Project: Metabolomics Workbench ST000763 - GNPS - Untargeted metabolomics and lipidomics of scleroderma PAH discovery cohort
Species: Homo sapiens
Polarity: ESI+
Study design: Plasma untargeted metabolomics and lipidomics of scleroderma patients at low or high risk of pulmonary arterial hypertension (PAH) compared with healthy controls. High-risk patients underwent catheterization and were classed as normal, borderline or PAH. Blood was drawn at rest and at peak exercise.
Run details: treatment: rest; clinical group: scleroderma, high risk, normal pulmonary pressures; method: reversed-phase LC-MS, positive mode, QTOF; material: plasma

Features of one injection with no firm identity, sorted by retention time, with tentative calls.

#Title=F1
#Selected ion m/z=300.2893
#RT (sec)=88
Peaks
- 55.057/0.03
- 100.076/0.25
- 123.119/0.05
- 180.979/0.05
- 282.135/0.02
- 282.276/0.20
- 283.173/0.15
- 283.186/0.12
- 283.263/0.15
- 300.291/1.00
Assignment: Likely formula C18H37NO2 ([M+H]+, ion C18H38NO2+).

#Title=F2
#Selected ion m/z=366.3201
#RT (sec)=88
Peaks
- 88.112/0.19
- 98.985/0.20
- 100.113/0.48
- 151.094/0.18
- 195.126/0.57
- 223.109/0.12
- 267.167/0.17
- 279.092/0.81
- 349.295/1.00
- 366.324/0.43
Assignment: Precursor loses NH3 to 349.295. By mass alone: 100.113 C6H14N+, 88.112 C5H14N+.

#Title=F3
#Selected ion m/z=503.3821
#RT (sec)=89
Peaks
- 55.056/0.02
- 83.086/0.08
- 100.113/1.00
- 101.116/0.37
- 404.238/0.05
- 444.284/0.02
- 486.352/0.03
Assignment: By mass alone: 100.113 C6H14N+, 83.086 C6H11+.

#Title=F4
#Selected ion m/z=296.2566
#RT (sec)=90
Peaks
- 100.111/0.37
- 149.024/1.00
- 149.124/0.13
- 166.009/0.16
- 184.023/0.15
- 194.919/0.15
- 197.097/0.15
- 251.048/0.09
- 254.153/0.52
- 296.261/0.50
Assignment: Best ion formula, uncertain: C18H34NO2+. A better scan would help confirm this.

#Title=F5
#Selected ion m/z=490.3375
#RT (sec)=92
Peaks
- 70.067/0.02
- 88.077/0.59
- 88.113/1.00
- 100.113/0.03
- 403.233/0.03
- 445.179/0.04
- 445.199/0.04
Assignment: By mass alone: 88.113 C5H14N+, 88.077 C4H10NO+. Ranked ion formulas (unconfirmed): C25H48NO8+, score 0.37.

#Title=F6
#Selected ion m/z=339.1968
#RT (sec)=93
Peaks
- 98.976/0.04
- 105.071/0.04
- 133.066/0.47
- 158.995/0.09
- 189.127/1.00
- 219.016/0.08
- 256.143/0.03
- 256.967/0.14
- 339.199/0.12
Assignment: Ranked ion formulas (unconfirmed): C22H27O3+, score 0.58. Under C22H27O3+: fragments: 189.127 C13H17O+, 133.066 C9H9O+.

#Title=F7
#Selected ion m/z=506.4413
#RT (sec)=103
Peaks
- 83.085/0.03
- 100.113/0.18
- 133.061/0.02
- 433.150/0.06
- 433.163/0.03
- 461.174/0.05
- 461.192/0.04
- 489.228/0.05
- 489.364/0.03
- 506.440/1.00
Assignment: By mass alone: 100.113 C6H14N+, 83.085 C6H11+.

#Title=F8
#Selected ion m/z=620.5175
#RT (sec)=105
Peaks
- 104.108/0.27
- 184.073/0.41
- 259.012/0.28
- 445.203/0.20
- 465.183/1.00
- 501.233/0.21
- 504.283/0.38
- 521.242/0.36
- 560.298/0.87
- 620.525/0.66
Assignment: By mass alone: 104.108 C5H14NO+. Commonly read as 104.108 (choline), though other structures fit.

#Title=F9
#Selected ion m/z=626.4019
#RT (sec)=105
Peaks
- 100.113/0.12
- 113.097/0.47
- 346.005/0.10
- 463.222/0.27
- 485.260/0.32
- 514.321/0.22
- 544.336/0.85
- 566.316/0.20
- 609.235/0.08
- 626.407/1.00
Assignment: By mass alone: 113.097 C7H13O+, 100.113 C6H14N+.

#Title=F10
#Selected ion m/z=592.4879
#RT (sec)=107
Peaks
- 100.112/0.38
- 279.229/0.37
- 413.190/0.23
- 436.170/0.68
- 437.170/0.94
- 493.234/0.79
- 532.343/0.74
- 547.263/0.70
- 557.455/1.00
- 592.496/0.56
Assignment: Precursor loses H2O + NH3 to 557.455. By mass alone: 100.112 C6H14N+.

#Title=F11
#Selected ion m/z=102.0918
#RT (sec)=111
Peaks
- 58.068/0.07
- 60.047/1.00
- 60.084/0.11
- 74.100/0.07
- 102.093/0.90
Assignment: Best ion formula, uncertain: C5H12NO+.

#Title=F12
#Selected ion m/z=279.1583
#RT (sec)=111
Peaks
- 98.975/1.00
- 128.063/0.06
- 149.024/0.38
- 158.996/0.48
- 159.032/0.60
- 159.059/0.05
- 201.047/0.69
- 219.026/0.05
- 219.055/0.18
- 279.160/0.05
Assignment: Reads as calcium adduct ion (CaC10H27N2O4+).

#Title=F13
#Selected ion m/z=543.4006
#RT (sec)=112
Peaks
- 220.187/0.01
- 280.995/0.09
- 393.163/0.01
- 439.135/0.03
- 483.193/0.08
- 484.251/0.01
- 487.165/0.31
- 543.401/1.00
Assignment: Best ion formula, uncertain: C32H56NaO5+. Another ion of the same compound would help confirm this.

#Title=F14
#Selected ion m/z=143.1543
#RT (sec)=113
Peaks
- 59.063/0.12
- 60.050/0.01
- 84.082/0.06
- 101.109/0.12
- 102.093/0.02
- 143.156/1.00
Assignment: Likely formula C8H18N2 ([M+H]+, ion C8H19N2+).
Peaks:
  84.082: C5H10N+ (loss of C3H9N)
  101.109: C5H13N2+ (loss of C3H6)
  143.156: C8H19N2+ (precursor)
Candidates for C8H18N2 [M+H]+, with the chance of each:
  N,N'-di(propan-2-yl)ethene-1,2-diamine, CC(C)NC=CNC(C)C (6%)
  N,N'-di(propan-2-yl)ethanimidamide, CC(=NC(C)C)NC(C)C (6%)
  none of these (88%)

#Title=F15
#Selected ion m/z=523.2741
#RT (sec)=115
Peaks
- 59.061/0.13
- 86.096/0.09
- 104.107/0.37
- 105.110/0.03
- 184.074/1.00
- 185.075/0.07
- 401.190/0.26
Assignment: By mass alone: 104.107 C5H14NO+, 86.096 C5H12N+, 59.061 C2H7N2+. Commonly read as 104.107 (choline), though other structures fit.
